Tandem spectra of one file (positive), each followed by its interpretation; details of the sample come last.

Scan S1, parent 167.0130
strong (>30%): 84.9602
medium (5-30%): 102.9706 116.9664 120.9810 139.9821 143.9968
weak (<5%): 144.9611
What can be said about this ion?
Reads as inorganic or metal-containing ion. Confidence 0.80. Elutes at 1.9 min.

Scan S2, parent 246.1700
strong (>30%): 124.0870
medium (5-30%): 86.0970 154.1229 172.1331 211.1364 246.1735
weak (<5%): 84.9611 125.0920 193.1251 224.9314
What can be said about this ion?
Composition C12H24NO4+; not identified further. A better scan would help confirm this. Elutes at 1.9 min.

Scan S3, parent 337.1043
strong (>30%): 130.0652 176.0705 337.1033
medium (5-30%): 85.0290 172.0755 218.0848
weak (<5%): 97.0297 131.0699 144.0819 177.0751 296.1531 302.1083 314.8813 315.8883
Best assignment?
Low-mass fragments fit 130.0652 C9H8N+, 85.0290 C4H5O2+. Often a marker: 130.0652 (indole methylene); isomers are possible. Elutes at 1.9 min.

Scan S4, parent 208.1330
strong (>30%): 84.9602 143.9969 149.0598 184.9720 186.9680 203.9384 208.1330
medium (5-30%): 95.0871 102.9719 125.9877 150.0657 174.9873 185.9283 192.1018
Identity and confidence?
Tentative composition C12H18NO2+. Some main peaks are unassigned, so the spectrum may be mixed. Elutes at 1.9 min.

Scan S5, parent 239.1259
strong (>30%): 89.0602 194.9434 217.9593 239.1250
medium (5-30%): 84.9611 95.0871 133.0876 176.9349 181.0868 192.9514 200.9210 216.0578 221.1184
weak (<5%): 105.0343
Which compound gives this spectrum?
Tentative composition C11H20NaO4+. The call may need more than this one scan. Some main peaks are unassigned, so the spectrum may be mixed. Elutes at 2.0 min.

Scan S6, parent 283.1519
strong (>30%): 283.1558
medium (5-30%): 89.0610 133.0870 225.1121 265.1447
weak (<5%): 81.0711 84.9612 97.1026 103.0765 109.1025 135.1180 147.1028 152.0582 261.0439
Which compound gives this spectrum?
Low-mass fragments fit 147.1028 C7H15O3+, 133.0870 C6H13O3+, 103.0765 C5H11O2+, 81.0711 C6H9+. Often a marker: 133.0870 (polyethylene glycol unit); isomers are possible. Elutes at 2.1 min.

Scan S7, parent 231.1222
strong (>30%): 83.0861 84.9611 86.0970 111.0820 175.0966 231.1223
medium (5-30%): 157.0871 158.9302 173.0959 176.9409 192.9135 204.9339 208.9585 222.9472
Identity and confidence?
Low-mass fragments fit 157.0871 C8H13O3+, 86.0970 C5H12N+, 83.0861 C6H11+. Often a marker: 86.0970 (leucine or isoleucine immonium); isomers are possible. Elutes at 2.1 min.

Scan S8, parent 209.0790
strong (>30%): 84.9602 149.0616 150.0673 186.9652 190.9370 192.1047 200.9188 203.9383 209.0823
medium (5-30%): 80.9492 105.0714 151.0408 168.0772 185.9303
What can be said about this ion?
Unknown. Elutes at 2.1 min.

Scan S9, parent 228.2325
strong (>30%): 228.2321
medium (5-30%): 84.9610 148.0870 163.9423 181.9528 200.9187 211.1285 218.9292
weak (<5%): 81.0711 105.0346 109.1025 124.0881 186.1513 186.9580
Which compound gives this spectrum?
Tentative composition C14H30NO+. The call may need more than this one scan. Elutes at 2.1 min.

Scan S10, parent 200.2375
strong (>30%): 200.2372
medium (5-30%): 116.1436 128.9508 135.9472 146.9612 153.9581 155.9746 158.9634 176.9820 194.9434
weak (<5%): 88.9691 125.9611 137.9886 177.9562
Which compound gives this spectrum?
Reads as inorganic or metal-containing ion. Confidence 0.80. Elutes at 2.1 min.

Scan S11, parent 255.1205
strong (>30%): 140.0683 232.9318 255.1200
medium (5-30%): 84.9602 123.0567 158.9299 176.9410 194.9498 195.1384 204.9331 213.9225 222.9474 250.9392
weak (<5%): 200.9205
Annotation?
Tentative composition C11H20NaO5+. The call may need more than this one scan. Some main peaks are unassigned, so the spectrum may be mixed. Elutes at 2.1 min.

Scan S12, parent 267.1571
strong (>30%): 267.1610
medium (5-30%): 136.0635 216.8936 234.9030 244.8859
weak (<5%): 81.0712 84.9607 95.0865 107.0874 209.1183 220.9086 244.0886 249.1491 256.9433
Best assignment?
Low-mass fragments fit 95.0865 C7H11+. Elutes at 2.2 min.

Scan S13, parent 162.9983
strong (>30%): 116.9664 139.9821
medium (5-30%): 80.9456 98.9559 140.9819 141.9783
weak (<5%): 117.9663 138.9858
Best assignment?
Reads as inorganic or metal-containing ion. Confidence 0.80. Elutes at 2.2 min.

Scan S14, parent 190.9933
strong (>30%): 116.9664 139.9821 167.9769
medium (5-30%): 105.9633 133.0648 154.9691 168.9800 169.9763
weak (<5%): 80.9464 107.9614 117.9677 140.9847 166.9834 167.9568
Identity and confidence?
Reads as inorganic or metal-containing ion. Confidence 0.80. Elutes at 2.2 min.

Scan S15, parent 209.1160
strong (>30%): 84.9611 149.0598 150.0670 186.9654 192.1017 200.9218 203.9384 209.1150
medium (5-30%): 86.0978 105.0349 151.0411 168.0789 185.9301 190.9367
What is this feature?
No annotation. Elutes at 2.2 min.

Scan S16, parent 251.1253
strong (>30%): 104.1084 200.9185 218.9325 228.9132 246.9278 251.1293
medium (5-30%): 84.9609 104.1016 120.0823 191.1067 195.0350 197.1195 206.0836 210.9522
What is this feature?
No annotation. Elutes at 2.2 min.

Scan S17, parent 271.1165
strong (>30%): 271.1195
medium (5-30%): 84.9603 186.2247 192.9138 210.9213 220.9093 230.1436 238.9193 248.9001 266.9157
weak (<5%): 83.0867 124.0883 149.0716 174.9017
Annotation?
Reads as inorganic or metal-containing ion. Confidence 0.80. Elutes at 2.2 min.

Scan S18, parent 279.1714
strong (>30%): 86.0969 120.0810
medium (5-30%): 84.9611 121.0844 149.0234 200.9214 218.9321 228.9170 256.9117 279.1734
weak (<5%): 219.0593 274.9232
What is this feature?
Tentatively H-Phe-Leu-OH, CC(C)CC(NC(=O)C(N)Cc1ccccc1)C(=O)O or a related isomer (C15H22N2O3, [M+H]+). A better scan would help confirm this. Confidence 0.50. Elutes at 2.2 min.
Peak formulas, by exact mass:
m/z 86.0969 C5H12N+
m/z 120.0810 C8H10N+
m/z 149.0234 C8H5O3+
m/z 279.1734 C15H23N2O3+ precursor

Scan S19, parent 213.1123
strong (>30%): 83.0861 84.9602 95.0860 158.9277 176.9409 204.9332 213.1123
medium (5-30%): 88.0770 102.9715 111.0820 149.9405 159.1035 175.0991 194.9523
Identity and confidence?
Tentative composition C11H17O4+. Some main peaks are unassigned, so the spectrum may be mixed. Elutes at 2.2 min.

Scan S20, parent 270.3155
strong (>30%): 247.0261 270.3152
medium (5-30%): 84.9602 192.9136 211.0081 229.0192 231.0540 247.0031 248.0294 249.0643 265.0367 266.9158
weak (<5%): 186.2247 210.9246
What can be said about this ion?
Tentative composition C18H40N+. A better scan would help confirm this. Some main peaks are unassigned, so the spectrum may be mixed. Elutes at 2.3 min.

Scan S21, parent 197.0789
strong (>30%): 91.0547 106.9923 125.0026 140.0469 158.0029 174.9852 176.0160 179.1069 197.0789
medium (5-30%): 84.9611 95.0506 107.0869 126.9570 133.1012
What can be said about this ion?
Tentative composition C8H14NaO4+. Some main peaks are unassigned, so the spectrum may be mixed. Elutes at 2.3 min.

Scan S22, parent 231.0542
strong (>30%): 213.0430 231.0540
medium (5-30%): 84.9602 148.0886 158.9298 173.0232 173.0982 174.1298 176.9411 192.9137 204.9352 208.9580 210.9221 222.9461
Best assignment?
Neutral losses: H2O to 213.0430. Elutes at 2.3 min.

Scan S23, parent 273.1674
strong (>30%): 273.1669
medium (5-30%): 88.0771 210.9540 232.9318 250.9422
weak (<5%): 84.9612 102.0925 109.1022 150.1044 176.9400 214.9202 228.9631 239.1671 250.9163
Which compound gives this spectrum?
Reads as inorganic or metal-containing ion. Confidence 0.80. Elutes at 2.3 min.

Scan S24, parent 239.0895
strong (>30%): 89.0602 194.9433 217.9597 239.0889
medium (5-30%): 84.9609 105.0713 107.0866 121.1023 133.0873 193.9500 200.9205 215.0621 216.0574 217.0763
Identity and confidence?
Low-mass fragments fit 133.0873 C6H13O3+, 107.0866 C8H11+, 89.0602 C4H9O2+. Often a marker: 133.0873 (polyethylene glycol unit), 89.0602 (polyethylene glycol unit); isomers are possible. Elutes at 2.4 min.

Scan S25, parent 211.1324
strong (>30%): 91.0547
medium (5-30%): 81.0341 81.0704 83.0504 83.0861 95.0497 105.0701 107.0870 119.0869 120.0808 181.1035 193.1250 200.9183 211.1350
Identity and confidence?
Ranked ion formulas (unconfirmed): C12H19O3+, score 0.79. Assuming C12H19O3+: fragment formulas: 105.0701 C8H9+, 95.0497 C6H7O+, 91.0547 C7H7+, 83.0861 C6H11+, 81.0704 C6H9+, 81.0341 C5H5O+. Elutes at 2.4 min.

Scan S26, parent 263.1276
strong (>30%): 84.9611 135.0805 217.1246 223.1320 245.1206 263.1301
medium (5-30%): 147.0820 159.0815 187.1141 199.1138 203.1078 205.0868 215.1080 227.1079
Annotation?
Composition C15H19O4+; not identified further. Elutes at 2.4 min.

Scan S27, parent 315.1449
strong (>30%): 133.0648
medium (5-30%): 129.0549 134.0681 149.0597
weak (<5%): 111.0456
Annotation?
Ranked ion formulas (unconfirmed): C16H19N4O3+, score 0.66. If right, neutral C16H18N4O3, [M+H]+. Assuming C16H19N4O3+: fragment formulas: 149.0597 C9H9O2+, 133.0648 C9H9O+, 129.0549 C6H9O3+. Elutes at 2.4 min.

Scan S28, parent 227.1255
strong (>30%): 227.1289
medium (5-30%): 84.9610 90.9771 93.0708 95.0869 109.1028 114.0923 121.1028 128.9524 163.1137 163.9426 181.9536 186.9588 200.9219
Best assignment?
No confident match or formula. Elutes at 2.4 min.

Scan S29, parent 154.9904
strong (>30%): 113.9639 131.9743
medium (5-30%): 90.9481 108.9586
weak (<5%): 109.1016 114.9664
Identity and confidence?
Reads as inorganic or metal-containing ion. Confidence 0.80. Elutes at 2.4 min.

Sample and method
Source given for the study: Homo sapiens
MS platform: Q Exactive
Preparation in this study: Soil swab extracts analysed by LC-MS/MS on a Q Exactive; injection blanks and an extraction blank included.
Health: post rupture
Material: soil beneath corpse left hip
Time: 12 days since placement
Setting: pine forest
Treatment: corpse decomposition
Title: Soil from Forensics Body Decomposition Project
